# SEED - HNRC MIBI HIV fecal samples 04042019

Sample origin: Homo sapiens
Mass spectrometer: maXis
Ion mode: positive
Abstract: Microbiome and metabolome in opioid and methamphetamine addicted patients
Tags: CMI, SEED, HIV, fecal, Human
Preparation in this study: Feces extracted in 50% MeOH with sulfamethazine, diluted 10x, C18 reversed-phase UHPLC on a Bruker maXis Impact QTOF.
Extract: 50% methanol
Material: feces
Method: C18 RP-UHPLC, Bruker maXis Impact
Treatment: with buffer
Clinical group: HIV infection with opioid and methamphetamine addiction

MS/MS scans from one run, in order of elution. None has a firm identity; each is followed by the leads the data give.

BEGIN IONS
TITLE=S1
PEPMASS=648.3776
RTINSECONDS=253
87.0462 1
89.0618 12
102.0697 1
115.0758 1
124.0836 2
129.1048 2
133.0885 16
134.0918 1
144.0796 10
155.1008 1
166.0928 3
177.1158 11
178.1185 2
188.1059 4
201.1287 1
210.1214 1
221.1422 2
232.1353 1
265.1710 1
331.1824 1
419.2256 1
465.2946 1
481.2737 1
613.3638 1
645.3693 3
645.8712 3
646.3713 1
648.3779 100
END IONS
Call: Fragments with one fitting formula: 144.0796 C10H10N+, 115.0758 C6H11O2+. No formula scored well. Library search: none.

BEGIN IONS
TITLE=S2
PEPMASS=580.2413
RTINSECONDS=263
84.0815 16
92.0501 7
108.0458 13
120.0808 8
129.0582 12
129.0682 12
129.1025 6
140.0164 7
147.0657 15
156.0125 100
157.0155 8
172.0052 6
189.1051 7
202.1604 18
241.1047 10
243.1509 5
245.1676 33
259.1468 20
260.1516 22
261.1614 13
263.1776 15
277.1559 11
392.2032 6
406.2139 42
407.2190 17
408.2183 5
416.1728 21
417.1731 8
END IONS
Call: Fragments with one fitting formula: 129.1025 C6H13N2O+, 120.0808 C8H10N+. No formula scored well. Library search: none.

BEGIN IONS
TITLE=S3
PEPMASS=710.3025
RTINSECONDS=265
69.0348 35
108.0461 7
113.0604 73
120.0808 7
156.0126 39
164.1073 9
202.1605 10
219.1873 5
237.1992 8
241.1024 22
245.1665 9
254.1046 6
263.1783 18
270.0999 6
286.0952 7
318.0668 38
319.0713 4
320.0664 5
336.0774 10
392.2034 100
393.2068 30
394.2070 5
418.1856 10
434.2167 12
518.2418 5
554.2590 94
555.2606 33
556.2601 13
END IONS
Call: Fragments with one fitting formula: 164.1073 C10H14NO+, 120.0808 C8H10N+. No formula scored well. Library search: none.

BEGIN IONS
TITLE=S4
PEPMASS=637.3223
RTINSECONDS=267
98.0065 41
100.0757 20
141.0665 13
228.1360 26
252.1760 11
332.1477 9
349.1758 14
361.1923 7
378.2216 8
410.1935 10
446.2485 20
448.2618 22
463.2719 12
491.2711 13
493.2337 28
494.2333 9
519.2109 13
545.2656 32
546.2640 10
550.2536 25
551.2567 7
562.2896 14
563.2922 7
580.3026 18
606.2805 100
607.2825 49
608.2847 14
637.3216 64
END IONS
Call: Mass differences fit CH5N to 606.2805, C2H5NO2 to 562.2896. Fragments with one fitting formula: 100.0757 C5H10NO+. No formula scored well. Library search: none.

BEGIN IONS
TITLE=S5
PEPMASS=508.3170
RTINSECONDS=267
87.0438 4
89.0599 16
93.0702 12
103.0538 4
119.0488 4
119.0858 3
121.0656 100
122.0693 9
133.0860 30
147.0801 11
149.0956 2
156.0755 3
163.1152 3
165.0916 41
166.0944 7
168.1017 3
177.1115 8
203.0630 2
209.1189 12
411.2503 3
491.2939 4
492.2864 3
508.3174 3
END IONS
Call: Fragments with one fitting formula: 133.0860 C6H13O3+, 93.0702 C7H9+, 89.0599 C4H9O2+. Possible markers: 133.0860 (polyethylene glycol unit), 89.0599 (polyethylene glycol unit). No formula scored well. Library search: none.

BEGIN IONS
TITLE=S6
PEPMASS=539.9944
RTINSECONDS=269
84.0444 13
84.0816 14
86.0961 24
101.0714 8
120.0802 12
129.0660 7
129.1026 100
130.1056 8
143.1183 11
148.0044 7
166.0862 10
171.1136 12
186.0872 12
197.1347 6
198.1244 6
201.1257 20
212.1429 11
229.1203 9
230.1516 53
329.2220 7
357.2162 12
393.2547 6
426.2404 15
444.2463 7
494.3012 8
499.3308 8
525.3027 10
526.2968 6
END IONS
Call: Fragments with one fitting formula: 129.1026 C6H13N2O+, 120.0802 C8H10N+, 101.0714 C4H9N2O+, 86.0961 C5H12N+, 84.0444 C4H6NO+. Possible markers: 86.0961 (leucine or isoleucine immonium). No formula scored well. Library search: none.

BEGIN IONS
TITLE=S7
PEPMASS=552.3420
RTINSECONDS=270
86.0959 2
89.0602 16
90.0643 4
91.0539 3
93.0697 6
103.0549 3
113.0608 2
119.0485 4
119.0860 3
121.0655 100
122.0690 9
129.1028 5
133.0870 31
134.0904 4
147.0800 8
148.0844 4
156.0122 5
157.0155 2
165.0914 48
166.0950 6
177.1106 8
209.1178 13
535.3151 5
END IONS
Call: Fragments with one fitting formula: 93.0697 C7H9+, 89.0602 C4H9O2+. Possible markers: 89.0602 (polyethylene glycol unit). No formula scored well. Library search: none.

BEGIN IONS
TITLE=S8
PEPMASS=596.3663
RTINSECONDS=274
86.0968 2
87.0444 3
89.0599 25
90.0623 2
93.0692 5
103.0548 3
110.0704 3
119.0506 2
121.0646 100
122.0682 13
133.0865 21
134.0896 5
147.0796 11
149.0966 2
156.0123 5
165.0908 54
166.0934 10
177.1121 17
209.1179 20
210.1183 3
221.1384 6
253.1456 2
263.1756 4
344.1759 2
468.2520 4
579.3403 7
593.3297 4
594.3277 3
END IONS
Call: [M+NH4]+ of C28H50O12, probably OCCOCCOCCOCCOCCOCCOCCOCCOCCOCCOCCOc1ccccc1. Likely class: Phenol ethers. Estimated probability 0.74.
Peaks:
- m/z 89.0599 C4H9O2+ from *CCOCCO
- m/z 93.0692 C7H9+
- m/z 121.0646 C8H9O+ from *CCOc1ccccc1
- m/z 147.0796 C10H11O+
- m/z 165.0908 C10H13O2+ from *CCOCCOc1ccccc1
- m/z 177.1121 C8H17O4+ from *CCOCCOCCOCCO
- m/z 221.1384 C10H21O5+ from *CCOCCOCCOCCOCCO
Structure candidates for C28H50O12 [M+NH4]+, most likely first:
- OCCOCCOCCOCCOCCOCCOCCOCCOCCOCCOCCOc1ccccc1, p=74%
- something else, p=26%
